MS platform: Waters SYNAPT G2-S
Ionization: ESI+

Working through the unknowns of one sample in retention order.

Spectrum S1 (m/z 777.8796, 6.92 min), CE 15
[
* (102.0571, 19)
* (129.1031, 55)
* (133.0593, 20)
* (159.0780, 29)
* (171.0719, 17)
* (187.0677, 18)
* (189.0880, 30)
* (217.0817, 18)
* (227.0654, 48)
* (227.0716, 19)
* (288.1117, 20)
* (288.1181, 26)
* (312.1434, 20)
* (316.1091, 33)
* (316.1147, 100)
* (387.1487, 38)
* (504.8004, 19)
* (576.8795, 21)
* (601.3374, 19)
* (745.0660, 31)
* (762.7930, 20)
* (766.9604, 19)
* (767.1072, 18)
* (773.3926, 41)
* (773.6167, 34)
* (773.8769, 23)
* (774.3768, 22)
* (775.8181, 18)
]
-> Reads as multiply charged ion. This ion alone may not settle the call. Confidence 0.90. The spectrum may be mixed.

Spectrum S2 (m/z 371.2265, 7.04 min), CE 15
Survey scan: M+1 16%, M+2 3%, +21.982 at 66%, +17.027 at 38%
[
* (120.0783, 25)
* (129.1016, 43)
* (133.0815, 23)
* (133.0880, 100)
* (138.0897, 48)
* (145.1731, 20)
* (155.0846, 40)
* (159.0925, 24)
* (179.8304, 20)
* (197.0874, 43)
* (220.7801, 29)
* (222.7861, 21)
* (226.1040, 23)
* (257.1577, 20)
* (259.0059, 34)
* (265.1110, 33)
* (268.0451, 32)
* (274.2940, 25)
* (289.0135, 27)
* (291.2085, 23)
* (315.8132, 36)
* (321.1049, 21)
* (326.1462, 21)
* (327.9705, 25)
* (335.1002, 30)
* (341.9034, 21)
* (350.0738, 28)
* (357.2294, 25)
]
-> By mass alone: 159.0925 C10H11N2+.

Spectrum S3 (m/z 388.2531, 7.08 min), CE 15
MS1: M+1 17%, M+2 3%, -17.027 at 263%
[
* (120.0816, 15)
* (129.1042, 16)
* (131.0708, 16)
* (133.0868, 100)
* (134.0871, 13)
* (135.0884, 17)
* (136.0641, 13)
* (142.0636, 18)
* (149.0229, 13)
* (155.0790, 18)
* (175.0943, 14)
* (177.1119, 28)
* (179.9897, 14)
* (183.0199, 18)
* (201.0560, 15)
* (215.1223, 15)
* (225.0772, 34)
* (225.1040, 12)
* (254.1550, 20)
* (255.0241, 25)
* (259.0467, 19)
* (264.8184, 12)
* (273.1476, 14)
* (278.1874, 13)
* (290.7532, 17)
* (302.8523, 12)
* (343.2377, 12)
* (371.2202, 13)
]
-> [M+NH4]+ of C16H34O9, probably Octaethylene glycol, OCCOCCOCCOCCOCCOCCOCCOCCO. Some main peaks are unassigned, so the spectrum may be mixed.

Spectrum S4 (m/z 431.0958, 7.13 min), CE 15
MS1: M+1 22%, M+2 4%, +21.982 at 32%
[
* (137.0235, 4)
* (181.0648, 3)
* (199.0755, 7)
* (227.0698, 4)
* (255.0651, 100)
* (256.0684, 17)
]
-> Tentatively daidzein-7-o-glucuronide, O=C(O)C1OC(Oc2ccc3c(=O)c(-c4ccc(O)cc4)coc3c2)C(O)C(O)C1O or a related isomer (C21H18O10, [M+H]+). Class: Isoflavonoids. Confidence 0.51.
Candidates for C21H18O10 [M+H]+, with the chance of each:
- daidzein-7-o-glucuronide, O=C(O)C1OC(Oc2ccc3c(=O)c(-c4ccc(O)cc4)coc3c2)C(O)C(O)C1O (0.39)
- Daidzein 4'-O-glucuronide, O=C(O)C1OC(Oc2ccc(-c3coc4cc(O)ccc4c3=O)cc2)C(O)C(O)C1O (0.06)
- not listed (0.55)
Annotated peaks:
- m/z 255.0651 C15H11O4+
- m/z 199.0755 C13H11O2+
- m/z 137.0235 C7H5O3+

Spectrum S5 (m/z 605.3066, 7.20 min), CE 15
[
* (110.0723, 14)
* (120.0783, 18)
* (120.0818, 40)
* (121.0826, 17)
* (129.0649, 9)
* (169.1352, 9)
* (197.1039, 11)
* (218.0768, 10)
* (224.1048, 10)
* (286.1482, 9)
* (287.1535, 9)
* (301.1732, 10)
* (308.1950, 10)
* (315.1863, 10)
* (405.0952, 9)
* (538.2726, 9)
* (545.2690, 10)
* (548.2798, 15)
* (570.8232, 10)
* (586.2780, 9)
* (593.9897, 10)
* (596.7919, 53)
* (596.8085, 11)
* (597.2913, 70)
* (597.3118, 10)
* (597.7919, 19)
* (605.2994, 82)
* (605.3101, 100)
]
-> By mass alone: 120.0818 C8H10N+. The spectrum may be mixed.

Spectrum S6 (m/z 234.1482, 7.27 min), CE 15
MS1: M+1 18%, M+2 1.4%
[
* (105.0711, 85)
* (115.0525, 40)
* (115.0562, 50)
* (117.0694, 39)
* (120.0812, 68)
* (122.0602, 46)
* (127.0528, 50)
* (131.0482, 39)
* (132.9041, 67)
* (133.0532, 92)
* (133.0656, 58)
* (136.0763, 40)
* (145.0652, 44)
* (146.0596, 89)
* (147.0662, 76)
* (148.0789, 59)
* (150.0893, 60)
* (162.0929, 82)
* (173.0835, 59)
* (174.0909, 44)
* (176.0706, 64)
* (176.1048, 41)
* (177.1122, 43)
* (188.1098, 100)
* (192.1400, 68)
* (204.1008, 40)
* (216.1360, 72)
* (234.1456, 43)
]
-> Composition C14H20NO2+; not identified further. A better scan would help confirm this.

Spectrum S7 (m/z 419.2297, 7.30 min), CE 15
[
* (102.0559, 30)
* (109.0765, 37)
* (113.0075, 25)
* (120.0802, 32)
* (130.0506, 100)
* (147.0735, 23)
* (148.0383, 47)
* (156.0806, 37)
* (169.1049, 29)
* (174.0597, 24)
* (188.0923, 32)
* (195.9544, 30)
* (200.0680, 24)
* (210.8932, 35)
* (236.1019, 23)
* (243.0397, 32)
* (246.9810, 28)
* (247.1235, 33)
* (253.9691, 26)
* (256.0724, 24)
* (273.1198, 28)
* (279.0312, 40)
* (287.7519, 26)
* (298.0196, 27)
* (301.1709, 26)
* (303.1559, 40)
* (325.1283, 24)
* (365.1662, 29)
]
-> By mass alone: 156.0806 C11H10N+, 130.0506 C5H8NO3+, 109.0765 C6H9N2+, 102.0559 C4H8NO2+. The spectrum may be mixed.

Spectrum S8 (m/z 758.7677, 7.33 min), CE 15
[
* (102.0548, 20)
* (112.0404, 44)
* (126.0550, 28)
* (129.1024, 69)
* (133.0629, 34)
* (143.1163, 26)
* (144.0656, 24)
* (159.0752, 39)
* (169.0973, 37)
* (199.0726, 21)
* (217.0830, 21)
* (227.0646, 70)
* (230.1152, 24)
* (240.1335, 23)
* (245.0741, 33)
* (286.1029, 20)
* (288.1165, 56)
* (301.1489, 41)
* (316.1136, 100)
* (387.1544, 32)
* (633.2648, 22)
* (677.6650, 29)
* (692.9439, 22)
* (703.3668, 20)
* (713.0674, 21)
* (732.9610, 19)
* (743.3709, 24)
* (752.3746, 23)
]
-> By mass alone: 144.0656 C6H10NO3+, 112.0404 C5H6NO2+, 102.0548 C4H8NO2+. The spectrum may be mixed.

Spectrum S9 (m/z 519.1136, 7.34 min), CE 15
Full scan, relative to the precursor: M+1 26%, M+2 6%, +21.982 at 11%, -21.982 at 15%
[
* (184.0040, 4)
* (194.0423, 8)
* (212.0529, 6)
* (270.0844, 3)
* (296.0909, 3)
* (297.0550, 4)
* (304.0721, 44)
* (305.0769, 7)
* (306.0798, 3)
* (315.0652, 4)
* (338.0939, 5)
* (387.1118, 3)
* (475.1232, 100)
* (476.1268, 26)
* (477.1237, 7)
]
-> Likely iron adduct ion: FeC18H29N3O11+. Confidence 0.73.

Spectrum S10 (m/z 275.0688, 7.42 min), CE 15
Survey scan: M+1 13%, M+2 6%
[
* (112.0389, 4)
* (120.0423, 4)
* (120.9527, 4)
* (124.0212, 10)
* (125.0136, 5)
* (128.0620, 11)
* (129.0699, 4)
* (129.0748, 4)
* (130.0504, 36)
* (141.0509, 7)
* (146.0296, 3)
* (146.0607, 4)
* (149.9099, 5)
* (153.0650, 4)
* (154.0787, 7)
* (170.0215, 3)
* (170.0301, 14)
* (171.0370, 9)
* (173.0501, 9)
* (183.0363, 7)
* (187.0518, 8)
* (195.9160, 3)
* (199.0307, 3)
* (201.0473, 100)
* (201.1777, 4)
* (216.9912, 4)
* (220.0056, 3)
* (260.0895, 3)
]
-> Ion formula probably C10H15N2O5S+. A better scan would help confirm this.

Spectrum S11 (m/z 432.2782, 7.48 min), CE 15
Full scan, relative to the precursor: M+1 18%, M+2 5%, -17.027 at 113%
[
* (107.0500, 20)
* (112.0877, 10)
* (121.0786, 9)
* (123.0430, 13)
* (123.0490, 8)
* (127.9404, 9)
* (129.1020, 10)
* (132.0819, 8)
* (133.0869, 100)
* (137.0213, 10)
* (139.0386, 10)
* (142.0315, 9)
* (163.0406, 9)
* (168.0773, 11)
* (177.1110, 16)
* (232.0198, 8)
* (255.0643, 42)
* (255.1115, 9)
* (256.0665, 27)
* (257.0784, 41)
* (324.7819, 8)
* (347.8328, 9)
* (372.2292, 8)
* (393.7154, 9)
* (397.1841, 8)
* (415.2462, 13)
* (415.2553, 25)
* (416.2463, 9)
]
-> Composition C18H42NO10+; not identified further. A better scan would help confirm this.

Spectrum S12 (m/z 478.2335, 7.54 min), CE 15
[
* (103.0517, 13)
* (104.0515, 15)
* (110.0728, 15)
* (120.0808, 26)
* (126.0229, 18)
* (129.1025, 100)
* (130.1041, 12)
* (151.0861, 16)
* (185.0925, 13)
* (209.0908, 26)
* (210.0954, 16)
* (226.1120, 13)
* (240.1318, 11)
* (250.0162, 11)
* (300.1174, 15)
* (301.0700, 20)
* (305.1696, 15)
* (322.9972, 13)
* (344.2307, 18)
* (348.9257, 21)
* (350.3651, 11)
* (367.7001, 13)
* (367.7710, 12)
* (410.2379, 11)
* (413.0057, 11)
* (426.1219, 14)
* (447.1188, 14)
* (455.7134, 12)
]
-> By mass alone: 129.1025 C6H13N2O+, 120.0808 C8H10N+. The spectrum may be mixed.

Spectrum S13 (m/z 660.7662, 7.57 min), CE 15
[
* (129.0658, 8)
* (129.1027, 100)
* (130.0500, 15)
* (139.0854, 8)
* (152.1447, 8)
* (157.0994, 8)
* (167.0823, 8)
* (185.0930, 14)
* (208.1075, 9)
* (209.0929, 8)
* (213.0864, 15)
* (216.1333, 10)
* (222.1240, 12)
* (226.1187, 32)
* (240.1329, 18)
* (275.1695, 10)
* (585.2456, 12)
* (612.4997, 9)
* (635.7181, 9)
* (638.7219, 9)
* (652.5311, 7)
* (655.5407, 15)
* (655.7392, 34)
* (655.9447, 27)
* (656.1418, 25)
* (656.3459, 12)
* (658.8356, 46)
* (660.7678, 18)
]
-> By mass alone: 130.0500 C5H8NO3+, 129.1027 C6H13N2O+, 129.0658 C5H9N2O2+. The spectrum may be mixed.

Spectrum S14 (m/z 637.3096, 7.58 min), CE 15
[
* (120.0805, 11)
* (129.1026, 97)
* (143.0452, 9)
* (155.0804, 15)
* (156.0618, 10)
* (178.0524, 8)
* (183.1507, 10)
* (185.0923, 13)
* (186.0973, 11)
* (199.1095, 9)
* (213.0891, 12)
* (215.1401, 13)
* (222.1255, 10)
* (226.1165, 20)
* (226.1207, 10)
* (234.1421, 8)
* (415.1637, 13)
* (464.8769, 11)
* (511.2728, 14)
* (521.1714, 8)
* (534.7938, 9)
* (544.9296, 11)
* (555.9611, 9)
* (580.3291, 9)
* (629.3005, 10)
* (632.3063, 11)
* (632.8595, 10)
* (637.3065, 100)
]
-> Reads as multiply charged ion. This ion alone may not settle the call. Confidence 0.90. The spectrum may be mixed.

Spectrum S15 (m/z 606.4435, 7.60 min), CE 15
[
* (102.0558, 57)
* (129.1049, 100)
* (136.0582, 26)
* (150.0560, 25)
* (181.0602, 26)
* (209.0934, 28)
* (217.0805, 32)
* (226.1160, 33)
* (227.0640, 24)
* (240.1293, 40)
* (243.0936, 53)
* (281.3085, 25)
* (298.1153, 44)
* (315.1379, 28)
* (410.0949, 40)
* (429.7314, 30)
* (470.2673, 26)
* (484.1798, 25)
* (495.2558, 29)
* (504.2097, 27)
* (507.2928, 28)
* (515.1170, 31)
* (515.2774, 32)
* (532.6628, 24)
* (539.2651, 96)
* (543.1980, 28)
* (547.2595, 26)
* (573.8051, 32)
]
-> By mass alone: 102.0558 C4H8NO2+. The spectrum may be mixed.

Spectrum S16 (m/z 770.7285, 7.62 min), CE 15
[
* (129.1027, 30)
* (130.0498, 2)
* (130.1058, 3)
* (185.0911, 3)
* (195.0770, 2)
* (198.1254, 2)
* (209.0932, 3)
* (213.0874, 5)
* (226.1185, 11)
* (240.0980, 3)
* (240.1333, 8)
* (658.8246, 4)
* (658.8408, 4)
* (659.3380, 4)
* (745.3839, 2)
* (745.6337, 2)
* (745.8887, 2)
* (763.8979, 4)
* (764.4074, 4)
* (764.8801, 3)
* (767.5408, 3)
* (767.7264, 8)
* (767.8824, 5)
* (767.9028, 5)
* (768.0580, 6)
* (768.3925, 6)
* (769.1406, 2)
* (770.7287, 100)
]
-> By mass alone: 130.0498 C5H8NO3+, 129.1027 C6H13N2O+. The spectrum may be mixed.

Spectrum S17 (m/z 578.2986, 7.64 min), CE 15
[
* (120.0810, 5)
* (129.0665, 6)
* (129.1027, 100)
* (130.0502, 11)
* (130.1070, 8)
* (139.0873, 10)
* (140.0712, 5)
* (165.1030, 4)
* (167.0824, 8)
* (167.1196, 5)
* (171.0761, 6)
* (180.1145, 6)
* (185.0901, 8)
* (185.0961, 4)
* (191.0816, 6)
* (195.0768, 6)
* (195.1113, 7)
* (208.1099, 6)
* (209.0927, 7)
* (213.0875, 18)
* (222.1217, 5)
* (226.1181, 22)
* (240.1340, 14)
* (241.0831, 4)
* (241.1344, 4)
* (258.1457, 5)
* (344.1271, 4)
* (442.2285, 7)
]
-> By mass alone: 171.0761 C7H11N2O3+, 139.0873 C7H11N2O+, 130.0502 C5H8NO3+, 129.1027 C6H13N2O+, 129.0665 C5H9N2O2+, 120.0810 C8H10N+. The spectrum may be mixed.

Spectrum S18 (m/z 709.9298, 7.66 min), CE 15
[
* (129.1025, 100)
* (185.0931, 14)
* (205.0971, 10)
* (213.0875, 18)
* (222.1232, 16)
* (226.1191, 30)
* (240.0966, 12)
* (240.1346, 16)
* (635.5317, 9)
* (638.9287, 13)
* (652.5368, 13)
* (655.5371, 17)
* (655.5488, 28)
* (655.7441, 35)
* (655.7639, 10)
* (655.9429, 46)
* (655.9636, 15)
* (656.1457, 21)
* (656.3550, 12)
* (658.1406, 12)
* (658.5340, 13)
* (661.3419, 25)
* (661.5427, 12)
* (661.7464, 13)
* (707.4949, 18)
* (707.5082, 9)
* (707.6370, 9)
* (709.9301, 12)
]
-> By mass alone: 129.1025 C6H13N2O+. The spectrum may be mixed.

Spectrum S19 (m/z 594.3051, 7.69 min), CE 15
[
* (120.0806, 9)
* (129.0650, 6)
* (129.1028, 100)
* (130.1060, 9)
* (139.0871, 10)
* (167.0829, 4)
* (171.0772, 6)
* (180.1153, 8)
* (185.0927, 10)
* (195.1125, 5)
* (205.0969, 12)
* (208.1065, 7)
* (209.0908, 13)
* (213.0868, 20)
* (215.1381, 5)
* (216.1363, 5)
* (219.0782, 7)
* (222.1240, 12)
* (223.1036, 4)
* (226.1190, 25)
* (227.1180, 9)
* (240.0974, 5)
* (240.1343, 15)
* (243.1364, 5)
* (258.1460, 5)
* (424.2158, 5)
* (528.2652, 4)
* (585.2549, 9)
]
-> By mass alone: 139.0871 C7H11N2O+, 129.1028 C6H13N2O+, 120.0806 C8H10N+. The spectrum may be mixed.
